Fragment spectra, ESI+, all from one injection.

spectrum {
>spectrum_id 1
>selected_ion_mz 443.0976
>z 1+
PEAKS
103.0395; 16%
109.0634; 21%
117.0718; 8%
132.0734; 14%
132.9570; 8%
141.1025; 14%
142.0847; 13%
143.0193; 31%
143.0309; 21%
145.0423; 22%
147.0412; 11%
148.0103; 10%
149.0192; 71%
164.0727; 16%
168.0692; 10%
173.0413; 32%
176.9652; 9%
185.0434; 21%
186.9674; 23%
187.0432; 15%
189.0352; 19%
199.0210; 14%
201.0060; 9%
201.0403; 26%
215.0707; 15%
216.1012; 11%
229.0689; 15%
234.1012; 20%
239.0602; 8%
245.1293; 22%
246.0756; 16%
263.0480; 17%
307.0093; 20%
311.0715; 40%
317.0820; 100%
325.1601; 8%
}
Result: Fragments with one fitting formula: 141.1025 C7H13N2O+, 103.0395 C4H7O3+. RT = 1.8 min

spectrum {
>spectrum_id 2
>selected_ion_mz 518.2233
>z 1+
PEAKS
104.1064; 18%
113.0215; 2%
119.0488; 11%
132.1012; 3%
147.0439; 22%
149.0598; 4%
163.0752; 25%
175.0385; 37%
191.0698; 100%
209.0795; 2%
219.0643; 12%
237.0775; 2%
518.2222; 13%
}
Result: Ion C23H36NO12+, likely [M]+ of C23H36NO12; structure open. Estimated probability 0.88. RT = 1.9 min.
Peak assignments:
104.1064 = C5H14NO+
119.0488 = C8H7O+
147.0439 = C9H7O2+
163.0752 = C10H11O2+
175.0385 = C10H7O3+
191.0698 = C11H11O3+
219.0643 = C12H11O4+
518.2222 = precursor

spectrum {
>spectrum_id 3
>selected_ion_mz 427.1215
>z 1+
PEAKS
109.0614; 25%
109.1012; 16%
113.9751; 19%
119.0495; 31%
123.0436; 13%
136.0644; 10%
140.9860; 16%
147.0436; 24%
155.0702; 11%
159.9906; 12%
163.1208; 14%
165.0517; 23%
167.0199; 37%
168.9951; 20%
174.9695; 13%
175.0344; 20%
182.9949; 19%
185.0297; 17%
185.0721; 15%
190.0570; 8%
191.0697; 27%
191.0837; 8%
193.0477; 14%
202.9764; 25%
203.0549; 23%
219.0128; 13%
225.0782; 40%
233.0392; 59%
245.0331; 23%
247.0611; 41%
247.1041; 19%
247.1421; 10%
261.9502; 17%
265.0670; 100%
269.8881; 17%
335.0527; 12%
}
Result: Tentative composition C17H24NaO11+. A better scan would help confirm this. RT = 2.2 min

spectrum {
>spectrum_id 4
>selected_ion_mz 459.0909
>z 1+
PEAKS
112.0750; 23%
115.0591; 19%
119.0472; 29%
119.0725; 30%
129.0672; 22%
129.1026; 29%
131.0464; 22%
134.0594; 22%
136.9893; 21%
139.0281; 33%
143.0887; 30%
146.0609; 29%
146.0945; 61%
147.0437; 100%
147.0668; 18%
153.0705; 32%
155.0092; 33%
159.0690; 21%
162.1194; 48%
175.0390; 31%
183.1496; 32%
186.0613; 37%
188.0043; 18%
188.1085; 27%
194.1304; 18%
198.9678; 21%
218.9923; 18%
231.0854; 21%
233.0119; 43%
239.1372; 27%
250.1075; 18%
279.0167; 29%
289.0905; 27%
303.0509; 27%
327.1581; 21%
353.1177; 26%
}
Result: Fragments with one fitting formula: 129.1026 C6H13N2O+. RT = 2.3 min

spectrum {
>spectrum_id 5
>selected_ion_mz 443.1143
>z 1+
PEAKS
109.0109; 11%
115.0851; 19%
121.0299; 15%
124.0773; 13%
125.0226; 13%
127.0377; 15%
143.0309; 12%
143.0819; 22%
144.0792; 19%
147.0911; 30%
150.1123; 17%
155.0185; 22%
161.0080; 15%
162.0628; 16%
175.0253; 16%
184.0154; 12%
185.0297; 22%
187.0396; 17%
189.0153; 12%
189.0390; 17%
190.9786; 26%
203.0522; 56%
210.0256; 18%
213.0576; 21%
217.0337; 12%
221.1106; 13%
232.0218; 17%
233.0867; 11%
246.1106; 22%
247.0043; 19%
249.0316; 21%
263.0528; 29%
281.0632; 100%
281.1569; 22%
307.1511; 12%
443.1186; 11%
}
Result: Ion C17H24NaO12+, likely [M+Na]+ of C17H24O12; structure open. Another ion of the same compound would help confirm this. Estimated probability 0.84. RT = 2.3 min.
Peak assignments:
125.0226 = C6H5O3+
127.0377 = C6H7O3+
143.0309 = C4H8NaO4+
155.0185 = C3H7O7+
161.0080 = C5H5O6+
189.0153 = C8H6NaO4+
189.0390 = C7H9O6+
190.9786 = C3H4NaO8+
203.0522 = C6H12NaO6+
217.0337 = C8H9O7+
232.0218 = C8H8O8+•
247.0043 = C6H8NaO9+
263.0528 = C11H12NaO6+
281.0632 = C11H14NaO7+
443.1186 = precursor

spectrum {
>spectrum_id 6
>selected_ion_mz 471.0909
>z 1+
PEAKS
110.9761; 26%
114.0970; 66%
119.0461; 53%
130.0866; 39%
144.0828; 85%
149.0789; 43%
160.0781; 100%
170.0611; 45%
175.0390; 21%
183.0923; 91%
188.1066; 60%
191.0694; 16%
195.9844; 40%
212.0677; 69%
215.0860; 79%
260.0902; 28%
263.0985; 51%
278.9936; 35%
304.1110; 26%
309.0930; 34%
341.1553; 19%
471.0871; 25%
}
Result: Tentative composition C18H24KO12+. Another ion of the same compound would help confirm this. Much of the strong signal is not assigned to this ion. RT = 2.5 min

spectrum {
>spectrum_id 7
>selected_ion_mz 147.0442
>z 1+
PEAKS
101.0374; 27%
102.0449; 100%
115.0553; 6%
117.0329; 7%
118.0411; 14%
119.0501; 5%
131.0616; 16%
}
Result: Tentative composition C9H7O2+. This spectrum alone may not be enough to confirm it. RT = 2.6 min

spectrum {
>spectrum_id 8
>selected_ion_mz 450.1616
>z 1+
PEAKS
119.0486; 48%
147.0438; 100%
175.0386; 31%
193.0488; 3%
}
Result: [M+NH4]+ of C18H24O12; probably Asperulosidic acid, CC(=O)OCC1=CC(O)C2C(C(=O)O)=COC(OC3OC(CO)C(O)C(O)C3O)C12 or a near isomer. Estimated probability 0.71. RT = 2.8 min.
Ranked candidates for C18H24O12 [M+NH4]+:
Asperulosidic acid, CC(=O)OCC1=CC(O)C2C(C(=O)O)=COC(OC3OC(CO)C(O)C(O)C3O)C12 33%
other 67%
Peak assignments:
119.0486 = C8H7O+
147.0438 = C9H7O2+
175.0386 = C10H7O3+

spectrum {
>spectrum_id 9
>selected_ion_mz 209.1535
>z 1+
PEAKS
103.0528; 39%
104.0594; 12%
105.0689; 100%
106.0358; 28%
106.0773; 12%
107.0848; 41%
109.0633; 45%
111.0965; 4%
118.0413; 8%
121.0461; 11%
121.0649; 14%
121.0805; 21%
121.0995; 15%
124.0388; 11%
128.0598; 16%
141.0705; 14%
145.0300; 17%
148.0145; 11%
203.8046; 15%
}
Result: Ion C13H21O2+, likely [M+H]+ of C13H20O2; structure open. Much of the strong signal is not assigned to this ion. RT = 3.0 min

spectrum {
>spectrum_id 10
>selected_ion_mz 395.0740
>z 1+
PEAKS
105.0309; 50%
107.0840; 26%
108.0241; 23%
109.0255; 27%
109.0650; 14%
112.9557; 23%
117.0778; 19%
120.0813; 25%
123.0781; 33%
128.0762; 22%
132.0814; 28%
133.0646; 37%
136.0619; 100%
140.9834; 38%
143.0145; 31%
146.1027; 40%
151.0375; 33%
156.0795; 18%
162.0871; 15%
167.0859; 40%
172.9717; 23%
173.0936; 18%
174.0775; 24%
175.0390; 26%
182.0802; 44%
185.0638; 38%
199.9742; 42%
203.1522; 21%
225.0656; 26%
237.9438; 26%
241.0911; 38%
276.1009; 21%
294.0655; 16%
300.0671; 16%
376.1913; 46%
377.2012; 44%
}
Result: Fragments with one fitting formula: 167.0859 C13H11+, 156.0795 C11H10N+, 109.0650 C7H9O+. RT = 3.2 min

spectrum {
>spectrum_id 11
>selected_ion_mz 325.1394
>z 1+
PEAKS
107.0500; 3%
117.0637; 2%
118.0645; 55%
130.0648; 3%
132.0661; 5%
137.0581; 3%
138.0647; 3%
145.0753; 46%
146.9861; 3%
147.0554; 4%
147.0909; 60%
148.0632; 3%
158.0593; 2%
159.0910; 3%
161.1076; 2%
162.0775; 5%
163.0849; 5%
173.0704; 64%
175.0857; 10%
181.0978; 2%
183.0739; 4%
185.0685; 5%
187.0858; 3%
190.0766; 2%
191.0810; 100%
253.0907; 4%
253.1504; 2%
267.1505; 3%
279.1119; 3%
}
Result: [M+H]+ of C15H20N2O6; a weak lead is Quinoxalinedione + 2Methyl +, Cc1cc2[nH]c(=O)c(=O)n(CC(O)C(O)C(O)CO)c2cc1C or something close to it. Estimated probability 0.58. RT = 3.3 min.
Ranked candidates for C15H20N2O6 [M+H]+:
Quinoxalinedione + 2Methyl +, Cc1cc2[nH]c(=O)c(=O)n(CC(O)C(O)C(O)CO)c2cc1C 30%
Cc1cc2[nH]c(=O)c(=O)n(C(O)C(O)C(O)CCO)c2cc1C (in silico) 8%
other 62%
Peak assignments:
118.0645 = C8H8N+
145.0753 = C9H9N2+
147.0554 = C8H7N2O+
147.0909 = C9H11N2+
173.0704 = C10H9N2O+
175.0857 = C10H11N2O+
191.0810 = C10H11N2O2+

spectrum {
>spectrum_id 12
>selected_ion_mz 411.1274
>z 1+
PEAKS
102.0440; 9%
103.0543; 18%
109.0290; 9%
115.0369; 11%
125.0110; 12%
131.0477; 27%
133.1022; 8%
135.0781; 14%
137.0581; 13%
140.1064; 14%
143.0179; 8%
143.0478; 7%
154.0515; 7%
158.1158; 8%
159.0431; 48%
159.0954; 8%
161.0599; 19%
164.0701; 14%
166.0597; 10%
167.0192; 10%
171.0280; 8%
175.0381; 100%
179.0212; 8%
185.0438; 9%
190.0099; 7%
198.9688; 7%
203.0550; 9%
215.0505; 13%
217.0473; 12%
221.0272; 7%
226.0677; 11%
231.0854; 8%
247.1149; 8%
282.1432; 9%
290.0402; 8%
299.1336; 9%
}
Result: Fragments with one fitting formula: 109.0290 C6H5O2+, 103.0543 C8H7+. RT = 3.4 min

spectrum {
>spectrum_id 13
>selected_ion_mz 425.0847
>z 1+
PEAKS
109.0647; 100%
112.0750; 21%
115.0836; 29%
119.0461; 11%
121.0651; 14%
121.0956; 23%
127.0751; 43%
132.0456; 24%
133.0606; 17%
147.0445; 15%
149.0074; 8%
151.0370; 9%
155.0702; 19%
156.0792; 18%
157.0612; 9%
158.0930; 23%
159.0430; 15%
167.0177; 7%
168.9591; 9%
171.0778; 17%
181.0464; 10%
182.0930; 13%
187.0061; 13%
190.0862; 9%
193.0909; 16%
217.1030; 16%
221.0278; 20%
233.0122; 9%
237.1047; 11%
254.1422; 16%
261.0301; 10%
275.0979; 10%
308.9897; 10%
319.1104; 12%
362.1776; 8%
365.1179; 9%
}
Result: Fragments with one fitting formula: 155.0702 C8H11O3+, 127.0751 C7H11O2+, 121.0651 C8H9O+, 109.0647 C7H9O+. RT = 3.5 min

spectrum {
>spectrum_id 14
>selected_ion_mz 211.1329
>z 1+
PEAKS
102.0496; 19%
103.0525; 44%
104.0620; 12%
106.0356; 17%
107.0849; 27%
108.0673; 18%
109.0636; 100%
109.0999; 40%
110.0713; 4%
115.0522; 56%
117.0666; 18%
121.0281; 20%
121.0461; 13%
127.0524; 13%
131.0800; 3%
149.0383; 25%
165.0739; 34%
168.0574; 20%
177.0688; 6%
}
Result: Tentative composition C12H19O3+. Much of the strong signal is not assigned to this ion. RT = 3.5 min

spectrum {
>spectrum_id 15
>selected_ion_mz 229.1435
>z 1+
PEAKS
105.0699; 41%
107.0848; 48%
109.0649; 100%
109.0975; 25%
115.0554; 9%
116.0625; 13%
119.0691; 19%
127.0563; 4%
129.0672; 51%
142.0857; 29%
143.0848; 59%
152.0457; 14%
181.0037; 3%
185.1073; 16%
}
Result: Tentative composition C12H21O4+. Estimated probability 0.81. RT = 3.5 min.
Peak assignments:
105.0699 = C8H9+
107.0848 = C8H11+
109.0649 = C7H9O+
116.0625 = C9H8+•
119.0691 = C5H11O3+
143.0848 = C11H11+ (loss of CH10O4)

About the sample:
Organism or sample type: Oldenlandia diffusa
Instrument: 6545 Q-TOF LC/MS
Preparation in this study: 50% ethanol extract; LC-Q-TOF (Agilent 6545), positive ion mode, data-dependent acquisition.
Extract: 50% ethanol
Material: herbal medicine (traditional Chinese medicine) extract
Dataset: TCM BHSSC 50% EtOH extract Positive ion data
Keywords: TCM, 50% EtOH extract
